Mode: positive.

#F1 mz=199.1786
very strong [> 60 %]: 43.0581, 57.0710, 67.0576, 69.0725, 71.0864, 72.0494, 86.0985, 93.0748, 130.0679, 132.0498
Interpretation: Best ion formula, uncertain: C11H23N2O+. This spectrum alone may not be enough to confirm it. Much of the strong signal is not assigned to this ion. Retention time: 41 s.

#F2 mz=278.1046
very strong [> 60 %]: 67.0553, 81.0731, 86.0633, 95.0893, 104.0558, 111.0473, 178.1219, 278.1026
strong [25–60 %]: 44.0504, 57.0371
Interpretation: By mass alone: 67.0553 C5H7+, 44.0504 C2H6N+. No formula scored well. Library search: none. Retention time: 41 s.

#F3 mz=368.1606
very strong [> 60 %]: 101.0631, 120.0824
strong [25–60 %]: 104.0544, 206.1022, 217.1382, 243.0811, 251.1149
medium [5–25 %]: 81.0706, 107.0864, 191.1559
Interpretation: By mass alone: 120.0824 C8H10N+, 107.0864 C8H11+, 81.0706 C6H9+. No formula scored well. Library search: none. Retention time: 41 s.

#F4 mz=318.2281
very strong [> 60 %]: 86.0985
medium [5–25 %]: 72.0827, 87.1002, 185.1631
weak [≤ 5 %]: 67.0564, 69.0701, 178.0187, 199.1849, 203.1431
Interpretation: By mass alone: 86.0985 C5H12N+, 72.0827 C4H10N+. Tentative formulas, best first: C16H32NO5+, score 0.18. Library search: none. Retention time: 42 s.

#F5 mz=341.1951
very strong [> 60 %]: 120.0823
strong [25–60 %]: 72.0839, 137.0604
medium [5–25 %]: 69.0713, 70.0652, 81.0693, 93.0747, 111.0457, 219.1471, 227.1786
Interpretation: By mass alone: 120.0823 C8H10N+, 70.0652 C4H8N+, 69.0713 C5H9+. No formula scored well. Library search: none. Retention time: 42 s.

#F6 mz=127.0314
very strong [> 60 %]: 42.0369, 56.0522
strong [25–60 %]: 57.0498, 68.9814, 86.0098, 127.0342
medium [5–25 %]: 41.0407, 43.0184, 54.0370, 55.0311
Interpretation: No formula scored well. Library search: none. Retention time: 42 s.

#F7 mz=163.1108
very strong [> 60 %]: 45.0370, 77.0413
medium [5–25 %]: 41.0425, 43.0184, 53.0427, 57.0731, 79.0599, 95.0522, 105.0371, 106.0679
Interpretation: By mass alone: 43.0184 C2H3O+. No formula scored well. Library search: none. Retention time: 42 s.

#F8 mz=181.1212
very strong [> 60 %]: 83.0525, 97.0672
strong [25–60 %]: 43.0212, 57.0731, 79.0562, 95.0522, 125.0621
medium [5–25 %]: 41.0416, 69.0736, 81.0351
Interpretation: Best ion formula, uncertain: C11H17O2+. This spectrum alone may not be enough to confirm it. Much of the strong signal is not assigned to this ion. Retention time: 42 s.

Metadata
Sample origin: Haliotis discus hannai
MS platform: ABI Sciex 5600 TripleTOF
Acclimation: 30 °C for 62 days
Material: hepatopancreas
Treatment: 31 °C acute heat for 3 hours
Method: positive ion mode, HILIC
Sample metadata: chromatography: HILIC; Acquity UPLC BEH Amide (100 x 2.1mm, 1.7µm); heat exposure: group H exposure to 31°C for 3hours
Project: Metabolomics Adaptation of Juvenile Pacific Abalone Haliotis discus hannai to Heat Stress
